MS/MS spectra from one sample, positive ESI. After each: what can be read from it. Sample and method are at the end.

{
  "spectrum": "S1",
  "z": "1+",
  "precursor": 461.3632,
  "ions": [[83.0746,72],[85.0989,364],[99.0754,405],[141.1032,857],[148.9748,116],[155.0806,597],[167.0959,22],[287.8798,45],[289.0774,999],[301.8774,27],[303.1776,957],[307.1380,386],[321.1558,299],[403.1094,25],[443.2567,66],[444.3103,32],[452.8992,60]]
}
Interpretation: The ion is C29H49O4+. A better scan would help confirm this. Some main peaks are unassigned, so the spectrum may be mixed. Retention 17.4 min.

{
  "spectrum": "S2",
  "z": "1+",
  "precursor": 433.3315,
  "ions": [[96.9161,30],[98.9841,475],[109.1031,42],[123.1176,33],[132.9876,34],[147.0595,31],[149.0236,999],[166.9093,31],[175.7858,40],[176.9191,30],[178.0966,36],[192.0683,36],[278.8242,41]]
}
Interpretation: Tentative composition C27H45O4+. Confidence 0.58. Retention 17.2 min.
Possible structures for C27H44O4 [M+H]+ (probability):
  2-O-decyl 1-O-nonyl benzene-1,2-dicarboxylate, CCCCCCCCCCOC(=O)c1ccccc1C(=O)OCCCCCCCCC 0.16
  not listed 0.84
Fragment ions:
  149.0236 C8H5O3+

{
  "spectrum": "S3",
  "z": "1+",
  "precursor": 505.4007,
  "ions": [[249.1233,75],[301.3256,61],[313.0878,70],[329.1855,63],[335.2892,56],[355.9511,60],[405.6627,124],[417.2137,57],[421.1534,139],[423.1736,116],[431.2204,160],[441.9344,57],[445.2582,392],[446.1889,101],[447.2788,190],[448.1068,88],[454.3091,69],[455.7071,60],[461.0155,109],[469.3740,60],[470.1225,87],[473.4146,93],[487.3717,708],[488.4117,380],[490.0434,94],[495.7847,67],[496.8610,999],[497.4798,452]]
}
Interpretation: Tentative composition C30H53N2O4+. A better scan would help confirm this. Some main peaks are unassigned, so the spectrum may be mixed. Retention 17.2 min.

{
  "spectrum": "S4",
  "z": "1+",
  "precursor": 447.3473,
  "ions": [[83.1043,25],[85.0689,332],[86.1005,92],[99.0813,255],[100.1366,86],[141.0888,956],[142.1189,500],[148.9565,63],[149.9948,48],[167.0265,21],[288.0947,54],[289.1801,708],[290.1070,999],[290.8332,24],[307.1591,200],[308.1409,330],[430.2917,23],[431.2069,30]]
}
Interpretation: Tentative composition C28H47O4+. Some main peaks are unassigned, so the spectrum may be mixed. Retention 17.3 min.

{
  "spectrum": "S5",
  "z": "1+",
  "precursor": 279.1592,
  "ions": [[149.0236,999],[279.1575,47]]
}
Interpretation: Ion C16H23O4+, likely [M+H]+ of C16H22O4; structure open. Class: Benzene and substituted derivatives. A better scan would help confirm this. Confidence 0.76. Retention 17.4 min.
Possible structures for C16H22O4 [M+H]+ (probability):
  Dibutyl phthalate, CCCCOC(=O)c1ccccc1C(=O)OCCCC 0.27
  Diisobutyl phthalate, CC(C)COC(=O)c1ccccc1C(=O)OCC(C)C 0.05
  Octyl hydrogen phthalate, CCCCCCCCOC(=O)c1ccccc1C(=O)O 0.05
  not listed 0.63
Fragment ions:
  149.0236 C8H5O3+ (loss of C8H18O)
  279.1575 C16H23O4+ precursor

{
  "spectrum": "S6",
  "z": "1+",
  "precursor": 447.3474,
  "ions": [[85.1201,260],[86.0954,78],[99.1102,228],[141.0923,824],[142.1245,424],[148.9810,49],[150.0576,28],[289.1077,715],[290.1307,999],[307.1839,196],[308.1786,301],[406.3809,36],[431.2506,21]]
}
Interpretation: Tentative composition C28H47O4+. A better scan would help confirm this. Some main peaks are unassigned, so the spectrum may be mixed. Retention 17.1 min.

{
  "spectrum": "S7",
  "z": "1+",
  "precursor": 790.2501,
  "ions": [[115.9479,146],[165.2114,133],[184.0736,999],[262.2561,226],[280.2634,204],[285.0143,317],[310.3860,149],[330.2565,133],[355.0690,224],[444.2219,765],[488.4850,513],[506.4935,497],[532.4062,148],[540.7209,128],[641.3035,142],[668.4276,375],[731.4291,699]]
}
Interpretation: Likely siloxane background ion. A better scan would help confirm this. Confidence 0.93. Retention 17.1 min.

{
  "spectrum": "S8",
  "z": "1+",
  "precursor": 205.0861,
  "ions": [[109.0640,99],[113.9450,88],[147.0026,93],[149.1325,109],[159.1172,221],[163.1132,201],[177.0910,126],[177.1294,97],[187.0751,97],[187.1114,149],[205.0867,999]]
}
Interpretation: Tentative composition C12H13O3+. A better scan would help confirm this. Retention 17.3 min.

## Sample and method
Species: Homo sapiens
MS platform: LTQ Velos ETD
Sample: method: LC-MS/MS lipidomics, positive mode; material: cerebrospinal fluid; clinical group: reference population, no known metabolic disease
Study: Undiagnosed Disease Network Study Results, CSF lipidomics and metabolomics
